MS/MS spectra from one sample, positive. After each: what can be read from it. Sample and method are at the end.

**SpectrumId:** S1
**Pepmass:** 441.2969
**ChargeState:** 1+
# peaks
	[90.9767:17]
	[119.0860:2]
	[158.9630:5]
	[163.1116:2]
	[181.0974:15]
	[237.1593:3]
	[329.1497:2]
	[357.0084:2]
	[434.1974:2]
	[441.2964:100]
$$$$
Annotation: The ion is C26H42NaO4+. This ion alone may not settle the call. Retention time: 5.9 min.

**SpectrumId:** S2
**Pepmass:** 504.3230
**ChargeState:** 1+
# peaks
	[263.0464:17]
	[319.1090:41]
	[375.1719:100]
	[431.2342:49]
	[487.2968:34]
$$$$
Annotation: [M+NH4]+ of C29H43O4P; best candidate, uncertain: CC(C)(C)c1cc2c(c(C(C)(C)C)c1)OP(=O)(O)Oc1c(cc(C(C)(C)C)cc1C(C)(C)C)C2. (p = 0.63). Retention time: 6.0 min.
Annotated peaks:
487.2968 C29H44O4P+ (NH3 lost)
431.2342 C25H36O4P+ (C4H11N lost)
375.1719 C21H28O4P+
319.1090 C17H20O4P+
263.0464 C13H12O4P+
Candidates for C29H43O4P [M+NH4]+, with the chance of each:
CC(C)(C)c1cc2c(c(C(C)(C)C)c1)OP(=O)(O)Oc1c(cc(C(C)(C)C)cc1C(C)(C)C)C2, p=0.63
not listed, p=0.37

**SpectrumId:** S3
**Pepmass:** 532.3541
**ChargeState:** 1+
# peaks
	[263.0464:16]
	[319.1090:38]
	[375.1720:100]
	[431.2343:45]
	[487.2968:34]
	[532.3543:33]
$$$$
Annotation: Mass differences fit C2H7N to 487.2968. Tentative formulas, best first: C31H51NO4P+, score 0.42. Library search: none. Retention time: 6.0 min.

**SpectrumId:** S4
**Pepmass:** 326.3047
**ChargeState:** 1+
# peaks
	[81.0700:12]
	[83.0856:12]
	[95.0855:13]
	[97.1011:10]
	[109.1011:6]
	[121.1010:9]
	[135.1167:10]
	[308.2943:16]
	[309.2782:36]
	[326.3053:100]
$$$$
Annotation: A weak lead: NAE 18:1, C20H39NO2, [M+H]+. (p = 0.53). Retention time: 6.0 min.
Annotated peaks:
326.3053 C20H40NO2+ precursor
309.2782 C20H37O2+ (NH3 lost)
308.2943 C20H38NO+ (H2O lost)
135.1167 C10H15+
121.1010 C9H13+
109.1011 C8H13+
97.1011 C7H13+
95.0855 C7H11+
83.0856 C6H11+
81.0700 C6H9+

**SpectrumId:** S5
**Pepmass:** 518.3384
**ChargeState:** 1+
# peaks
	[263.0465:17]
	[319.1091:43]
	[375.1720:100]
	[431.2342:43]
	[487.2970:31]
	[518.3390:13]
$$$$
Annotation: Mass differences fit CH5N to 487.2970. Tentative formulas, best first: C30H49NO4P+, score 0.42. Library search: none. Retention time: 6.1 min.

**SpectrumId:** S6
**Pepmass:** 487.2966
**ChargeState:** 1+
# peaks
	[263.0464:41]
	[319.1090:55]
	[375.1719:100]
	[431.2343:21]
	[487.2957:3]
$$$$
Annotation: [M+H]+ of C29H43O4P; best candidate, uncertain: CC(C)(C)c1cc2c(c(C(C)(C)C)c1)OP(=O)(O)Oc1c(cc(C(C)(C)C)cc1C(C)(C)C)C2. Class: Organic phosphoric acids and derivatives. (p = 0.54). Retention time: 6.1 min.
Annotated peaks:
487.2957 C29H44O4P+ precursor
431.2343 C25H36O4P+ (C4H8 lost)
375.1719 C21H28O4P+
319.1090 C17H20O4P+
263.0464 C13H12O4P+
Candidates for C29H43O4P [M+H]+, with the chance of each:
CC(C)(C)c1cc2c(c(C(C)(C)C)c1)OP(=O)(O)Oc1c(cc(C(C)(C)C)cc1C(C)(C)C)C2, p=0.54
CC(C)(C)c1ccc2c(C(C)(C)C)c1Cc1c(C(C)(C)C)ccc(c1C(C)(C)C)OP(=O)(O)O2, p=0.04
COP1(=O)Oc2c(cc(C(C)(C)C)cc2C(C)(C)C)-c2cc(C(C)(C)C)cc(C(C)(C)C)c2O1, p=0.04
CC(C)(C)c1cc2c(c(C(C)(C)C)c1)Cc1c(cc(C(C)(C)C)cc1C(C)(C)C)OP(=O)(O)O2, p=0.04
not listed, p=0.34

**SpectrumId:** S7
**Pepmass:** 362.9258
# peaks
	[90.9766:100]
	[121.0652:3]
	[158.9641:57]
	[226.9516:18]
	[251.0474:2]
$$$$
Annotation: Probably not a sample metabolite as such: salt cluster ion, C5H5O10Na6+. (p = 0.94). Retention time: 6.1 min.

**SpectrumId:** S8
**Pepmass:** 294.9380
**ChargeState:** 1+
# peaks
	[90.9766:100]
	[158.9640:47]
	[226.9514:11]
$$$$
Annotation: Reads as inorganic or metal-containing ion. (p = 0.80). Retention time: 6.1 min.

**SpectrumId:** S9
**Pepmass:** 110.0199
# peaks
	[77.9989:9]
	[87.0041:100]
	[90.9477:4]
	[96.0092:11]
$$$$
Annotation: Probably not a sample metabolite as such: magnesium adduct ion, MgC2H4N3O+. (p = 0.92). Retention time: 6.1 min.

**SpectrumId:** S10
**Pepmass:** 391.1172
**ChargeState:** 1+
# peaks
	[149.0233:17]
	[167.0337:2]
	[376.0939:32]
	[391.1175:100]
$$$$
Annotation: Best ion formula, uncertain: C23H19O6+. (p = 0.84). Retention time: 6.2 min.
Annotated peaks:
391.1175 C23H19O6+ precursor
376.0939 C22H16O6+•
167.0337 C8H7O4+
149.0233 C8H5O3+

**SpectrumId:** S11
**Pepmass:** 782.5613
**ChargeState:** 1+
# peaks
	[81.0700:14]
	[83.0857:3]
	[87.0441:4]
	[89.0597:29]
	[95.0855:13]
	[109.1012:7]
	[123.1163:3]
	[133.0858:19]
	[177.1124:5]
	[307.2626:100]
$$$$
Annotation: Likely formula C40H76O13 ([M+NH4]+, ion C40H80NO13+). (p = 0.80). Retention time: 6.3 min.
Annotated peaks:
307.2626 C20H35O2+
177.1124 C8H17O4+
133.0858 C6H13O3+
109.1012 C8H13+
95.0855 C7H11+
89.0597 C4H9O2+
81.0700 C6H9+
Candidates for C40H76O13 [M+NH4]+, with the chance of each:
CCCCCC=CCC=CCCCCCCCC(=O)OCCOCCOCCOCCOCCOCCOCCOCCOCCOCCOCCO (in silico), p=0.20
not listed, p=0.80

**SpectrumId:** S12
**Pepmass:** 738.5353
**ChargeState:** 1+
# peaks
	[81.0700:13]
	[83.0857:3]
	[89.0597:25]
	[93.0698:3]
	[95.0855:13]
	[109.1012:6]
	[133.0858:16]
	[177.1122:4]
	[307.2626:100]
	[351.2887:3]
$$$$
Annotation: Tentatively CCCCCC=CCC=CCCCCCCCC(=O)OCCOCCOCCOCCOCCOCCOCCOCCOCCOCCO or a related isomer (C38H72O12, [M+NH4]+). (p = 0.66). Retention time: 6.3 min.
Annotated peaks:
307.2626 C20H35O2+
177.1122 C8H17O4+
133.0858 C6H13O3+
109.1012 C8H13+
95.0855 C7H11+
89.0597 C4H9O2+
81.0700 C6H9+
Candidates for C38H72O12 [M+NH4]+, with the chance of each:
CCCCCC=CCC=CCCCCCCCC(=O)OCCOCCOCCOCCOCCOCCOCCOCCOCCOCCO, p=0.66
not listed, p=0.34

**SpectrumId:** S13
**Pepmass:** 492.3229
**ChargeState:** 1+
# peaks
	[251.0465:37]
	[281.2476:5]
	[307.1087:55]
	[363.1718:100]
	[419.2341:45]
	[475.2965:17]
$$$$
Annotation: [M+NH4]+ of C28H43O4P; best candidate, uncertain: bis(2,4-ditert-butylphenyl) hydrogen phosphate, CC(C)(C)c1ccc(OP(=O)(O)Oc2ccc(C(C)(C)C)cc2C(C)(C)C)c(C(C)(C)C)c1. Class: Organic phosphoric acids and derivatives. (p = 0.64). Retention time: 6.3 min.
Annotated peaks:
475.2965 C28H44O4P+ (NH3 lost)
419.2341 C24H36O4P+ (C4H11N lost)
363.1718 C20H28O4P+
307.1087 C16H20O4P+
251.0465 C12H12O4P+
Candidates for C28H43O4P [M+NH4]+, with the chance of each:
bis(2,4-ditert-butylphenyl) hydrogen phosphate, CC(C)(C)c1ccc(OP(=O)(O)Oc2ccc(C(C)(C)C)cc2C(C)(C)C)c(C(C)(C)C)c1, p=0.64
bis(2,6-ditert-butylphenyl) hydrogen phosphate, CC(C)(C)c1cccc(C(C)(C)C)c1OP(=O)(O)Oc1c(C(C)(C)C)cccc1C(C)(C)C, p=0.04
bis(3,5-ditert-butylphenyl) hydrogen phosphate, CC(C)(C)c1cc(OP(=O)(O)Oc2cc(C(C)(C)C)cc(C(C)(C)C)c2)cc(C(C)(C)C)c1, p=0.03
not listed, p=0.29

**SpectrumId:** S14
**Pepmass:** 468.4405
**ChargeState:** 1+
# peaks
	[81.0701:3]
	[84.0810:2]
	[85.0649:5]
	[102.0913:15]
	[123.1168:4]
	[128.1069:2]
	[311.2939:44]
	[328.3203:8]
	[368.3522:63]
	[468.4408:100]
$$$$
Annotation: [M+H]+ of C29H57NO3; probably CCCCCCCCCCCCCCCCCC(=O)OCCN1C(C)(C)CC(O)CC1(C)C or a near isomer. Class: Fatty Acyls. (p = 0.71). Retention time: 6.4 min.
Annotated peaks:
468.4408 C29H58NO3+ precursor
368.3522 C23H46NO2+
328.3203 C20H42NO2+
311.2939 C20H39O2+
123.1168 C9H15+
102.0913 C5H12NO+
85.0649 C5H9O+
81.0701 C6H9+
Candidates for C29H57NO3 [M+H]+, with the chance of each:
CCCCCCCCCCCCCCCCCC(=O)OCCN1C(C)(C)CC(O)CC1(C)C, p=0.71
not listed, p=0.29

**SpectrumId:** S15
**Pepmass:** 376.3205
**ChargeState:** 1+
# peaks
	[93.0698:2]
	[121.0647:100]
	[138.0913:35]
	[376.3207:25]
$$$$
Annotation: [M+H]+ of C24H41NO2; probably N-[2-(4-hydroxyphenyl)ethyl]hexadecanamide, CCCCCCCCCCCCCCCC(=O)NCCc1ccc(O)cc1 or a near isomer. Class: Phenols. (p = 0.85). Retention time: 6.4 min.
Annotated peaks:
376.3207 C24H42NO2+ precursor
138.0913 C8H12NO+
121.0647 C8H9O+
Candidates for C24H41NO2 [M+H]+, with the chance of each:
N-[2-(4-hydroxyphenyl)ethyl]hexadecanamide, CCCCCCCCCCCCCCCC(=O)NCCc1ccc(O)cc1, p=0.49
not listed, p=0.51

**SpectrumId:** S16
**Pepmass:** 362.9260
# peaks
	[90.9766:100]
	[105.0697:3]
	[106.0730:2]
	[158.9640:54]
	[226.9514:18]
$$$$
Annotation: Reads as inorganic or metal-containing ion. (p = 0.80). Retention time: 6.4 min.

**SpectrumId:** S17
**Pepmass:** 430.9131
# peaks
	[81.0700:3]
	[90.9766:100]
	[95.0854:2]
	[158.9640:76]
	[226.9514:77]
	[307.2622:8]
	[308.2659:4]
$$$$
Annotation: Probably not a sample metabolite as such: salt cluster ion, C6H6O12Na7+. (p = 0.84). Retention time: 6.4 min.

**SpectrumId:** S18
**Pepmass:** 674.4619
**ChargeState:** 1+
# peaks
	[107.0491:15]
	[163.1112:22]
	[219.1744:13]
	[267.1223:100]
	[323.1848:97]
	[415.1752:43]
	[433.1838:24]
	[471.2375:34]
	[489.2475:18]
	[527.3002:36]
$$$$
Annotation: [M+NH4]+ of C39H60O8, probably CC(C)(C)c1cc(CCC(=O)OCC(CO)(CO)COC(=O)CCc2cc(C(C)(C)C)c(O)c(C(C)(C)C)c2)cc(C(C)(C)C)c1O. Class: Benzene and substituted derivatives. (p = 0.77). Retention time: 6.4 min.
Annotated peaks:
489.2475 C27H37O8+
323.1848 C18H27O5+
267.1223 C14H19O5+
219.1744 C15H23O+ (*Cc1cc(C(C)(C)C)c(O)c(C(C)(C)C)c1)
163.1112 C11H15O+
107.0491 C7H7O+ hydroxybenzyl
Candidates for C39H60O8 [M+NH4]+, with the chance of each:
CC(C)(C)c1cc(CCC(=O)OCC(CO)(CO)COC(=O)CCc2cc(C(C)(C)C)c(O)c(C(C)(C)C)c2)cc(C(C)(C)C)c1O, p=0.77
not listed, p=0.23

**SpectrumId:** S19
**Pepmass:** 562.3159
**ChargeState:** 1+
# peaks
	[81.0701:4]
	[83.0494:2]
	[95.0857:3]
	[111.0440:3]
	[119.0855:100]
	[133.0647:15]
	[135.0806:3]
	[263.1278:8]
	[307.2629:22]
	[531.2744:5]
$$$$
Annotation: Tentative formulas, best first: C34H44NO6+, score 0.83. If C34H44NO6+: fragment formulas: 531.2744 C33H39O6+, 307.2629 C20H35O2+, 263.1278 C15H19O4+, 133.0647 C9H9O+, 119.0855 C9H11+. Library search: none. Retention time: 6.5 min.

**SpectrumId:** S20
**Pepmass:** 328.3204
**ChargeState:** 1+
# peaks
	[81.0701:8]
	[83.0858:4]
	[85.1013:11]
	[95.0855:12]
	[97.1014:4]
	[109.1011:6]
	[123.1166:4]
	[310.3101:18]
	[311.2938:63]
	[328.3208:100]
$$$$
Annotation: [M+H]+ of C20H41NO2; probably NAE 18:0, CCCCCCCCCCCCCCCCCC(=O)NCCO or a near isomer. (p = 0.82). Retention time: 6.5 min.
Annotated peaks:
328.3208 C20H42NO2+ precursor
311.2938 C20H39O2+ (NH3 lost)
310.3101 C20H40NO+ (H2O lost)
123.1166 C9H15+
109.1011 C8H13+
97.1014 C7H13+
95.0855 C7H11+
85.1013 C6H13+
83.0858 C6H11+
81.0701 C6H9+
Candidates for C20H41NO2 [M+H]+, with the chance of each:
NAE 18:0, CCCCCCCCCCCCCCCCCC(=O)NCCO, p=0.82
not listed, p=0.18

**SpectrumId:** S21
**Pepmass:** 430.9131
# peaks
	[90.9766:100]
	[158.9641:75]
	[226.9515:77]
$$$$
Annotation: Probably not a sample metabolite as such: salt cluster ion, C6H6O12Na7+. (p = 0.84). Retention time: 6.5 min.

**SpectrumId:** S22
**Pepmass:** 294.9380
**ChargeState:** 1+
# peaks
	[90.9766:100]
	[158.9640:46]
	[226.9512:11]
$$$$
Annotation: Reads as inorganic or metal-containing ion. (p = 0.80). Retention time: 6.6 min.

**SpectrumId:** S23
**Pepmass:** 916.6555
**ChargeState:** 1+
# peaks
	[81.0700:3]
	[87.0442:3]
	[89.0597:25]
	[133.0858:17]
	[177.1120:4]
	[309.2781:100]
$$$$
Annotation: [M+NH4]+ of C46H90O16; probably CCCCCCCCC=CCCCCCCCC(=O)OCCOCCOCCOCCOCCOCCOCCOCCOCCOCCOCCOCCOCCOCCO or a near isomer. (p = 0.75). Retention time: 6.6 min.
Annotated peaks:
309.2781 C20H37O2+
177.1120 C8H17O4+
133.0858 C6H13O3+
89.0597 C4H9O2+
Candidates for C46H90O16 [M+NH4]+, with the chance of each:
CCCCCCCCC=CCCCCCCCC(=O)OCCOCCOCCOCCOCCOCCOCCOCCOCCOCCOCCOCCOCCOCCO, p=0.75
not listed, p=0.25

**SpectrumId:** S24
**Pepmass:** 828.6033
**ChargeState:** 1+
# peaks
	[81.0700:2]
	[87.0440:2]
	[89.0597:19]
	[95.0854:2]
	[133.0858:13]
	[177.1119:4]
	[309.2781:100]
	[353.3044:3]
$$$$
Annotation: Tentatively CCCCCCCCC=CCCCCCCCC(=O)OCCOCCOCCOCCOCCOCCOCCOCCOCCOCCOCCOCCO or a related isomer (C42H82O14, [M+NH4]+). (p = 0.68). Retention time: 6.6 min.
Annotated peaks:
309.2781 C20H37O2+
177.1119 C8H17O4+
133.0858 C6H13O3+
89.0597 C4H9O2+
Candidates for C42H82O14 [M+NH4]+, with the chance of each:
CCCCCCCCC=CCCCCCCCC(=O)OCCOCCOCCOCCOCCOCCOCCOCCOCCOCCOCCOCCO, p=0.68
not listed, p=0.32

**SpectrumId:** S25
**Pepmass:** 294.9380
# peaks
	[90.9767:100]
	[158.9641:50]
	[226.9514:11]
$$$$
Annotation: Reads as inorganic or metal-containing ion. (p = 0.80). Retention time: 6.8 min.

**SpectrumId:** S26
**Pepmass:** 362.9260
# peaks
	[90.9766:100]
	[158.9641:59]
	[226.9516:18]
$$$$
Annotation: Probably not a sample metabolite as such: salt cluster ion, C5H5O10Na6+. (p = 0.94). Retention time: 6.8 min.

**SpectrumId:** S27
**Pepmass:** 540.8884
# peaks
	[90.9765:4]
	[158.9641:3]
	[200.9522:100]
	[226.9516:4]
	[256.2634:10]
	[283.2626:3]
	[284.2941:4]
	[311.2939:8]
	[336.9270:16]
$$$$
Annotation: Reads as inorganic or metal-containing ion. (p = 0.80). Retention time: 6.9 min.

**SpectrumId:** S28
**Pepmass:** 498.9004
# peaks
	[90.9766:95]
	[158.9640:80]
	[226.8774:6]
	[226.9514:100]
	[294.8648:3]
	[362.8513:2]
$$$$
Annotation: Probably not a sample metabolite as such: salt cluster ion, C7H3O10F6Na6+. (p = 0.96). Retention time: 6.9 min.

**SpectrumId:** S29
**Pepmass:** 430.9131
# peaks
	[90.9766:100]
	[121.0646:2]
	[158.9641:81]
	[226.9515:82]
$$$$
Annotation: Probably not a sample metabolite as such: salt cluster ion, C6H6O12Na7+. (p = 0.84). Retention time: 7.0 min.

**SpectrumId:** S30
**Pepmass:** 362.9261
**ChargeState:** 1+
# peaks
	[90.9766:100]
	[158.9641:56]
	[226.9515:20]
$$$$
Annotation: Reads as inorganic or metal-containing ion. (p = 0.80). Retention time: 7.0 min.

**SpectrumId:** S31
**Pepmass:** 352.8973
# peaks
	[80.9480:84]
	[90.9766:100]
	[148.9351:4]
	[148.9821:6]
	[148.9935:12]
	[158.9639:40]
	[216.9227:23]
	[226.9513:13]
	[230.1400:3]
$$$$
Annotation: Reads as inorganic or metal-containing ion. (p = 0.80). Retention time: 7.0 min.

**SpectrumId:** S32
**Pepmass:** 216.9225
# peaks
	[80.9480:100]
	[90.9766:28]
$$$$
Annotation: Probably not a sample metabolite as such: salt cluster ion, C2H2O4ClNa4+. (p = 0.97). Retention time: 7.1 min.

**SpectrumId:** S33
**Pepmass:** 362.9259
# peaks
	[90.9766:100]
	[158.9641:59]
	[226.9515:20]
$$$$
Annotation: Reads as inorganic or metal-containing ion. (p = 0.80). Retention time: 7.1 min.

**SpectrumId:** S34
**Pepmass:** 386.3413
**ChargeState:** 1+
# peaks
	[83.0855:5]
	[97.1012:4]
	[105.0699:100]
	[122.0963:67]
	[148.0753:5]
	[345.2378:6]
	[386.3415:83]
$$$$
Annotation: A weak lead: FA 18:1 amide of phenethylamine, C26H43NO, [M+H]+. (p = 0.54). Retention time: 7.1 min.
Annotated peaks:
386.3415 C26H44NO+ precursor
148.0753 C9H10NO+
122.0963 C8H12N+
105.0699 C8H9+
83.0855 C6H11+

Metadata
Sample origin: Homo sapiens
MS platform: Q Exactive
Preparation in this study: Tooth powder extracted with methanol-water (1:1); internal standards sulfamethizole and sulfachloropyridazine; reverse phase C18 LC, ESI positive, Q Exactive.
Clinical group: no disease reported
Extract: methanol-water (1:1)
Material: tooth powder
Method: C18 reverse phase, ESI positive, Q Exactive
Dataset: phase2 1000 teeth
Accession: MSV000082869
